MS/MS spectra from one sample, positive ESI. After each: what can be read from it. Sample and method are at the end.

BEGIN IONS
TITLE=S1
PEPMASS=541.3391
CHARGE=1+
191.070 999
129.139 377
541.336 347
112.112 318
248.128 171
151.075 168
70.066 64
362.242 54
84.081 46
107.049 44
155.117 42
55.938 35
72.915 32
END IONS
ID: C30H45N4O5+; most likely C30H44N4O5 as [M+H]+. No structure assigned. Confidence 0.88. tR 2.5 min.
Annotated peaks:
  m/z 541.336 C30H45N4O5+ precursor
  m/z 362.242 C20H32N3O3+
  m/z 248.128 C14H18NO3+
  m/z 191.070 C11H11O3+
  m/z 155.117 C8H15N2O+
  m/z 151.075 C9H11O2+
  m/z 129.139 C7H17N2+
  m/z 112.112 C7H14N+
  m/z 107.049 C7H7O+
  m/z 84.081 C5H10N+
  m/z 70.066 C4H8N+

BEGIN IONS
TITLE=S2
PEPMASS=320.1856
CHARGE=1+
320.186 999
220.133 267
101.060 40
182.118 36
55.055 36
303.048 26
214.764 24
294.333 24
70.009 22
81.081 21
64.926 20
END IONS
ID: C18H26NO4+; most likely C18H25NO4 as [M+H]+. No structure assigned. This scan alone may not settle the call. Confidence 0.83. tR 2.5 min.
Annotated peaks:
  m/z 320.186 C18H26NO4+ precursor
  m/z 220.133 C13H18NO2+
  m/z 182.118 C10H16NO2+
  m/z 101.060 C5H9O2+
  m/z 55.055 C4H7+

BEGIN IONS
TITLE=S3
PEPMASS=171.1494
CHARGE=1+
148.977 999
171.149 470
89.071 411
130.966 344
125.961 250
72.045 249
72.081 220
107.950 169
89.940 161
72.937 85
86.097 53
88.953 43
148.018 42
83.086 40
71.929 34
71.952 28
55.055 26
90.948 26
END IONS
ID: Best ion formula, uncertain: C9H19N2O+. Some main peaks are unassigned, so the spectrum may be mixed. tR 2.6 min.

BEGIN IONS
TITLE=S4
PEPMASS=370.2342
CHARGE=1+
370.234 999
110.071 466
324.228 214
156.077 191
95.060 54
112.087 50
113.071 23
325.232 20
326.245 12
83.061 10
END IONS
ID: Best ion formula, uncertain: C18H32N3O5+. Class: Carboxylic acids and derivatives. Confidence 0.84. tR 2.6 min.
Annotated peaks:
  m/z 370.234 C18H32N3O5+ precursor
  m/z 324.228 C17H30N3O3+ loss of CH2O2
  m/z 156.077 C6H10N3O2+
  m/z 113.071 C5H9N2O+
  m/z 112.087 C5H10N3+
  m/z 110.071 C5H8N3+
  m/z 95.060 C5H7N2+

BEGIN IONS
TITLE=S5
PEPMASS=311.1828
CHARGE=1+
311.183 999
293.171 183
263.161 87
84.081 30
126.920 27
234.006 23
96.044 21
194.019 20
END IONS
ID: By mass alone: 96.044 C5H6NO+, 84.081 C5H10N+. Commonly read as 84.081 (lysine or pipecolate immonium), though other structures fit. Formula: undetermined. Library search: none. tR 2.6 min.

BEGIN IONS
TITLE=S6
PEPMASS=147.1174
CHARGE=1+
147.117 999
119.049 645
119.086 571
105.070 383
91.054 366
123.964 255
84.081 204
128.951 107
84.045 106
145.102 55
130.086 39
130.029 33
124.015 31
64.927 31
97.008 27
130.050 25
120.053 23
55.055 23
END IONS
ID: Losses from the precursor: C2H4 to 119.086, C3H6 to 105.070, C4H8 to 91.054. By mass alone: 145.102 C11H13+, 119.086 C9H11+, 105.070 C8H9+, 91.054 C7H7+. Commonly read as 91.054 (benzyl or tropylium), though other structures fit. Formula: undetermined. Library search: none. tR 2.6 min.

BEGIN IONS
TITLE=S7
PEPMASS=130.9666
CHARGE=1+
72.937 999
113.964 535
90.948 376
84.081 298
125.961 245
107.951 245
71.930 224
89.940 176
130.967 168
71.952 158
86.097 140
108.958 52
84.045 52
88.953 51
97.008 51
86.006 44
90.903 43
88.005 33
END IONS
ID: Likely inorganic or metal-containing ion. Confidence 0.80. tR 2.6 min.

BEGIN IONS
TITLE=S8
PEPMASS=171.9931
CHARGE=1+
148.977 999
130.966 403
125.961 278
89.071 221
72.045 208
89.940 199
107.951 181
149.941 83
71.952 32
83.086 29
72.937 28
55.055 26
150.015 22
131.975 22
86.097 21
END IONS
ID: Likely inorganic or metal-containing ion. Confidence 0.80. tR 2.6 min.

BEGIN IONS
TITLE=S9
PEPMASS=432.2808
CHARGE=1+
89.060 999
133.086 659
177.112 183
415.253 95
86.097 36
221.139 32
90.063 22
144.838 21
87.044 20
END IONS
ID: [M+NH4]+ of C18H38O10, probably Nonaethylene glycol, OCCOCCOCCOCCOCCOCCOCCOCCOCCO. Confidence 0.87. tR 2.6 min.
Ranked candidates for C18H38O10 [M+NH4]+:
  Nonaethylene glycol, OCCOCCOCCOCCOCCOCCOCCOCCOCCO 87%
  other 13%
Annotated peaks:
  m/z 415.253 C18H39O10+ loss of NH3
  m/z 177.112 C8H17O4+ from *CCOCCOCCOCCO
  m/z 133.086 C6H13O3+ from *CCOCCOCCO
  m/z 89.060 C4H9O2+ from *CCOCCO

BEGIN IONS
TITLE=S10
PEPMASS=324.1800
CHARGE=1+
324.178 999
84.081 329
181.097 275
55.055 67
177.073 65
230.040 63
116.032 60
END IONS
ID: By mass alone: 84.081 C5H10N+, 55.055 C4H7+. Commonly read as 84.081 (lysine or pipecolate immonium), though other structures fit. Formula: undetermined. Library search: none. tR 2.6 min.

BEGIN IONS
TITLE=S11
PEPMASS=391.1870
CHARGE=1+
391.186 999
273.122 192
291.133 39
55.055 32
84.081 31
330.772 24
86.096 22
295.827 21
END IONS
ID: Best ion formula, uncertain: C20H27N2O6+. This scan alone may not settle the call. Confidence 0.70. tR 2.6 min.
Annotated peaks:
  m/z 391.186 C20H27N2O6+ precursor
  m/z 291.133 C15H19N2O4+
  m/z 273.122 C15H17N2O3+
  m/z 86.096 C5H12N+
  m/z 84.081 C5H10N+
  m/z 55.055 C4H7+

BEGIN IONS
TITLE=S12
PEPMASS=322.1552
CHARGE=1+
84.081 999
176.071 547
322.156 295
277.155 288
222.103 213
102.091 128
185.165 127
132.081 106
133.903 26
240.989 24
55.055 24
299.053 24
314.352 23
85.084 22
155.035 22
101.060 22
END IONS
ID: Formula candidates: C19H20N3O2+ (score 0.81, explains 64%). Top candidate: [M+H]+ of C19H19N3O2. Under C19H20N3O2+: peaks explained: 222.103 C14H12N3+, 176.071 C10H10NO2+, 132.081 C9H10N+, 102.091 C5H12NO+, 84.081 C5H10N+. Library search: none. tR 2.7 min.

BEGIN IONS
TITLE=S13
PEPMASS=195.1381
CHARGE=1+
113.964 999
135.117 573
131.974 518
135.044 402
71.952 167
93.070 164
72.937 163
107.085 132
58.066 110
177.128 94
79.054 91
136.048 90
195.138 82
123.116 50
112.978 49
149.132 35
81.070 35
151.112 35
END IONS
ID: C12H19O2+; most likely C12H18O2 as [M+H]+. No structure assigned. Some main peaks are unassigned, so the spectrum may be mixed. tR 2.7 min.

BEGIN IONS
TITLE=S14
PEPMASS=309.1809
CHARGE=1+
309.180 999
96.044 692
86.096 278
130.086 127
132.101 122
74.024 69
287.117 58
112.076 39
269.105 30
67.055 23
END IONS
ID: Best ion formula, uncertain: C16H25N2O4+. This scan alone may not settle the call. Confidence 0.67. tR 2.7 min.
Annotated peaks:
  m/z 309.180 C16H25N2O4+ precursor
  m/z 132.101 C6H14NO2+
  m/z 130.086 C6H12NO2+
  m/z 112.076 C6H10NO+
  m/z 96.044 C5H6NO+
  m/z 86.096 C5H12N+
  m/z 74.024 C2H4NO2+

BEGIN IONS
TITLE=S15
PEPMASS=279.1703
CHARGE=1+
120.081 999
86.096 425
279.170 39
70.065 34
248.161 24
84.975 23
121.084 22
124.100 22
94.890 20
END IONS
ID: Tentatively H-Phe-Leu-OH, CC(C)CC(NC(=O)C(N)Cc1ccccc1)C(=O)O or a related isomer (C15H22N2O3, [M+H]+). Confidence 0.54. tR 2.7 min.
Annotated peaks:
  m/z 279.170 C15H23N2O3+ precursor
  m/z 120.081 C8H10N+
  m/z 86.096 C5H12N+

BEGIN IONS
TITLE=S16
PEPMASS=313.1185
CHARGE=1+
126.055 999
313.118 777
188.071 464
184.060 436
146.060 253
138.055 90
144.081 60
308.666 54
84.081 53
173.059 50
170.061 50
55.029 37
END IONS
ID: Tentatively Calipyridone C, Cc1cc(O)cc(=O)n1C(Cc1c[nH]c2ccccc12)C(=O)O (C17H16N2O4, [M+H]+). Confidence 0.51. tR 2.7 min.
Ranked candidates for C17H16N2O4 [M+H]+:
  Calipyridone C, Cc1cc(O)cc(=O)n1C(Cc1c[nH]c2ccccc12)C(=O)O 51%
  other 49%
Annotated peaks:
  m/z 313.118 C17H17N2O4+ precursor
  m/z 188.071 C11H10NO2+
  m/z 184.060 C8H10NO4+
  m/z 173.059 C11H9O2+
  m/z 170.061 C11H8NO+
  m/z 146.060 C9H8NO+
  m/z 144.081 C10H10N+
  m/z 138.055 C7H8NO2+
  m/z 126.055 C6H8NO2+
  m/z 84.081 C5H10N+

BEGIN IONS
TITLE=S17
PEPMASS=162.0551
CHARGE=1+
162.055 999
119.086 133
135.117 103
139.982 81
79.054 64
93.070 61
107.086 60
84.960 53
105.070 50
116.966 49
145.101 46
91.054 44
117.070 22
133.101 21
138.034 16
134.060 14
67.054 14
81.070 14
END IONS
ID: Best ion formula, uncertain: C9H8NO2+. tR 2.8 min.

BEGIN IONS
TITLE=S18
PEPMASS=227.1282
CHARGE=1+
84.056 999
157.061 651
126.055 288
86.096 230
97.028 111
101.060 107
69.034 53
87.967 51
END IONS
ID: By mass alone: 157.061 C6H9N2O3+, 101.060 C5H9O2+, 97.028 C5H5O2+, 86.096 C5H12N+, 84.056 C3H6N3+, 69.034 C4H5O+. Commonly read as 86.096 (leucine or isoleucine immonium), though other structures fit. Formula: undetermined. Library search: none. tR 2.8 min.

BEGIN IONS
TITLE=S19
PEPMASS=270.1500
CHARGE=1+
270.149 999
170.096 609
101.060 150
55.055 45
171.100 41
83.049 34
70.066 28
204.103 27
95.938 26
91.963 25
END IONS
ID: C17H20NO2+; most likely C17H20NO2 as [M]+. No structure assigned. Confidence 0.78. tR 2.8 min.
Ranked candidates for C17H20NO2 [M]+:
  O=C(O)CCCC[n+]1ccc(Cc2ccccc2)cc1 (in silico) 9%
  O=C(O)CCCC[n+]1cccc(Cc2ccccc2)c1 (in silico) 8%
  other 83%
Annotated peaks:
  m/z 270.149 C17H20NO2+ precursor
  m/z 170.096 C12H12N+
  m/z 101.060 C5H9O2+
  m/z 83.049 C5H7O+
  m/z 70.066 C4H8N+
  m/z 55.055 C4H7+

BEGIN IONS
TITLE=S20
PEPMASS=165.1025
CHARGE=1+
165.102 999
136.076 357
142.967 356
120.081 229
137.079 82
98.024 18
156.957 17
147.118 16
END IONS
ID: Best ion formula, uncertain: C9H13N2O+. Confidence 0.87. tR 2.8 min.
Ranked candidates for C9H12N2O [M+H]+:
  NC(=O)C(N)Cc1ccccc1 21%
  Kynuramine, NCCC(=O)c1ccccc1N 5%
  other 74%
Annotated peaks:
  m/z 165.102 C9H13N2O+ precursor
  m/z 136.076 C8H10NO+ loss of CH3N
  m/z 120.081 C8H10N+ loss of CH3NO

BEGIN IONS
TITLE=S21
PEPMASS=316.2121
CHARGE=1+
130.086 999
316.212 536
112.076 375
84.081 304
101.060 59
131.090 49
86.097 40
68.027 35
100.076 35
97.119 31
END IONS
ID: C16H30NO5+; most likely C16H29NO5 as [M+H]+. No structure assigned. Confidence 0.73. tR 2.8 min.
Annotated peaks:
  m/z 316.212 C16H30NO5+ precursor
  m/z 130.086 C6H12NO2+
  m/z 112.076 C6H10NO+
  m/z 101.060 C5H9O2+
  m/z 84.081 C5H10N+

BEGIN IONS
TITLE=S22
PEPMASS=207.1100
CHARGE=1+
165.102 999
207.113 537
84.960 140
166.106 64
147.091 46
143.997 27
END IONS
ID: C11H15N2O2+; most likely C11H14N2O2 as [M+H]+. No structure assigned. Confidence 0.85. tR 2.8 min.
Annotated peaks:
  m/z 207.113 C11H15N2O2+ precursor
  m/z 165.102 C9H13N2O+ loss of C2H2O
  m/z 147.091 C9H11N2+ loss of C2H4O2

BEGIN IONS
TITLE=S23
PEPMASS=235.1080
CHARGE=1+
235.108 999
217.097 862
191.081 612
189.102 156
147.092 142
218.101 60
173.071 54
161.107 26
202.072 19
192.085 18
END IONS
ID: Tentatively 4-(2-hydroxyethyl)-6,7-dimethyl-1H-quinoxaline-2,3-dione, Cc1cc2[nH]c(=O)c(=O)n(CCO)c2cc1C (C12H14N2O3, [M+H]+). Confidence 0.56. tR 2.9 min.
Ranked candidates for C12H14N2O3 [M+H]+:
  4-(2-hydroxyethyl)-6,7-dimethyl-1H-quinoxaline-2,3-dione, Cc1cc2[nH]c(=O)c(=O)n(CCO)c2cc1C 56%
  other 44%
Annotated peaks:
  m/z 235.108 C12H15N2O3+ precursor
  m/z 217.097 C12H13N2O2+ loss of H2O
  m/z 191.081 C10H11N2O2+ loss of C2H4O
  m/z 189.102 C11H13N2O+ loss of CH2O2
  m/z 173.071 C10H9N2O+ loss of C2H6O2
  m/z 147.092 C9H11N2+ loss of C3H4O3

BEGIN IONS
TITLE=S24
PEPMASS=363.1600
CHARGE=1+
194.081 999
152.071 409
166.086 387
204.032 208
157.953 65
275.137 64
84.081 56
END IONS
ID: By mass alone: 152.071 C8H10NO2+, 84.081 C5H10N+. Formula: undetermined. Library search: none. tR 2.9 min.

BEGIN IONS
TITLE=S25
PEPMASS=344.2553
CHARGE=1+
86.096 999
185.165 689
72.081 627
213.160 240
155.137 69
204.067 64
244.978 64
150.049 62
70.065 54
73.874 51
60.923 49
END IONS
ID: Tentatively Val-Leu-Ile, CCC(C)C(NC(=O)C(CC(C)C)NC(=O)C(N)C(C)C)C(=O)O or a related isomer (C17H33N3O4, [M+H]+). Class: Polypeptides. Confidence 0.51. tR 2.9 min.
Ranked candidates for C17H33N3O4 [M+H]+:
  Val-Ile-Ile, CCC(C)C(NC(=O)C(NC(=O)C(N)C(C)C)C(C)CC)C(=O)O 6%
  Val-Ile-Leu, CCC(C)C(NC(=O)C(N)C(C)C)C(=O)NC(CC(C)C)C(=O)O 4%
  Val-Leu-Ile, CCC(C)C(NC(=O)C(CC(C)C)NC(=O)C(N)C(C)C)C(=O)O 3%
  other 87%
Annotated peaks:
  m/z 213.160 C11H21N2O2+
  m/z 185.165 C10H21N2O+
  m/z 86.096 C5H12N+
  m/z 72.081 C4H10N+
  m/z 70.065 C4H8N+

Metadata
Species: Rattus norvegicus
Instrument: Q Exactive
Sample metadata: method: C18 reverse phase, positive mode, Q Exactive; extract: 50% MeOH; setting: site MI; material: cecum
Dataset: CMI - SEED - Cecum Metabolomics
Tags: rat, cecum, SEED, CMI
